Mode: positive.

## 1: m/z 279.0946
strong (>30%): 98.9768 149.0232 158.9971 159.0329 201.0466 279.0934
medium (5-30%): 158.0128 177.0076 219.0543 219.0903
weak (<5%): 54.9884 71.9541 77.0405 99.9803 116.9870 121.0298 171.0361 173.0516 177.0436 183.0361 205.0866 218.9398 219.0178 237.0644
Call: Ion formula C18H16OP+; adduct and structure open. Some main peaks are unassigned, so the spectrum may be mixed. Eluted at 807 s.

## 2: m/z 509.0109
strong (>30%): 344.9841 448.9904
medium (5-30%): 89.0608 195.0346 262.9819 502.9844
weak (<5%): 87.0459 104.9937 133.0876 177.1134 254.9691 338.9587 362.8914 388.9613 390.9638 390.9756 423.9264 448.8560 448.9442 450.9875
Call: Precursor loses C2H4O2 to 448.9904. By mass alone: 89.0608 C4H9O2+. No formula scored well. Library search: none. Eluted at 851 s.

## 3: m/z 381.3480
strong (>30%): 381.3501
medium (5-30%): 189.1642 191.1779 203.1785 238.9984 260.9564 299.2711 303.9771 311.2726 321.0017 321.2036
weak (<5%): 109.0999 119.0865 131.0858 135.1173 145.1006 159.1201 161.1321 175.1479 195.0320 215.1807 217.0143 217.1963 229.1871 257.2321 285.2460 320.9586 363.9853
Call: By mass alone: 135.1173 C10H15+, 131.0858 C10H11+, 119.0865 C9H11+. No formula scored well. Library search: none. Eluted at 712 s.

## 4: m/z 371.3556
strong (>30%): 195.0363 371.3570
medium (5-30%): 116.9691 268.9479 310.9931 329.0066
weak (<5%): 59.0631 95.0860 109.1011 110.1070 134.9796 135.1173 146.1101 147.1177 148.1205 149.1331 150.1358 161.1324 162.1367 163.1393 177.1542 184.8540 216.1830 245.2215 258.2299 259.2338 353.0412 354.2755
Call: Best ion formula, uncertain: C27H45+. What was isolated is the M+2 isotope of that ion. Eluted at 722 s.

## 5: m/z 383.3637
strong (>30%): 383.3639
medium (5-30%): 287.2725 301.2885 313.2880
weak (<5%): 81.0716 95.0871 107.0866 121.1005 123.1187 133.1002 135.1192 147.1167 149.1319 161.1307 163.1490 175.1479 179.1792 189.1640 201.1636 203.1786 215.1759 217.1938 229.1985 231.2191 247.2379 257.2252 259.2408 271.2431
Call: Formula candidates: C28H47+ (69% of fragment height). If C28H47+: peaks explained: 313.2880 C23H37+, 301.2885 C22H37+, 287.2725 C21H35+, 271.2431 C20H31+, 259.2408 C19H31+, 257.2252 C19H29+, 217.1938 C16H25+, 203.1786 C15H23+, 201.1636 C15H21+, 189.1640 C14H21+, 179.1792 C13H23+, 175.1479 C13H19+, 163.1490 C12H19+, 149.1319 C11H17+, 147.1167 C11H15+, 133.1002 C10H13+, 121.1005 C9H13+, 107.0866 C8H11+. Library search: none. Eluted at 692 s.

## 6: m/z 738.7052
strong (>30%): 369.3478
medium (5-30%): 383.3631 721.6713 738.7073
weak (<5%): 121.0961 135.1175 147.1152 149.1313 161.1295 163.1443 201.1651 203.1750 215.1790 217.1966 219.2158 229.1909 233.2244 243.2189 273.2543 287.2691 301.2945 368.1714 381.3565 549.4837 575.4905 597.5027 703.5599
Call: Ion formula C50H92NO2+; adduct and structure open. A better scan would help confirm this. Some main peaks are unassigned, so the spectrum may be mixed. Eluted at 713 s.

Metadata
Species: Homo sapiens
Method: positive mode QTOF
Material: cultured liver cells
Strain: HepG2
Study: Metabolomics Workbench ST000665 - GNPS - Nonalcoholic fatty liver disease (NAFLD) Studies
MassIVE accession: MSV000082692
